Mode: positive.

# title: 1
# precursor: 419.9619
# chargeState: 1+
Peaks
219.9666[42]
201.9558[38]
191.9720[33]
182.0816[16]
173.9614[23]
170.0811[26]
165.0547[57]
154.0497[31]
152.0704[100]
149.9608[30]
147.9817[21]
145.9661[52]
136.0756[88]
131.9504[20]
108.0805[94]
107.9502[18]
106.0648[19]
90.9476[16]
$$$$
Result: Small ions: 170.0811 C8H12NO3+, 154.0497 C7H8NO3+, 152.0704 C8H10NO2+, 136.0756 C8H10NO+, 108.0805 C7H10N+, 106.0648 C7H8N+. Commonly read as 136.0756 (tyrosine immonium), though other structures fit. No formula scored well. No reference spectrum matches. Retention time: 1.0 min.

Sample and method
Species: Piper
Acquired on: Orbitrap ID-X
Study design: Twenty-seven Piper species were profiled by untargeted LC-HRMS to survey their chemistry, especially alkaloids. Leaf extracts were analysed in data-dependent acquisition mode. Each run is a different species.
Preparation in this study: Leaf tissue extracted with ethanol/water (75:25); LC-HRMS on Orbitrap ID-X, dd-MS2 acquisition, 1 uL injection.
Material: leaf
Method: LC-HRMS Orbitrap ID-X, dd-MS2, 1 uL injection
Extract: ethanol/water 75:25
Data set: Piper Plants LC-HRMS Screening
Accession: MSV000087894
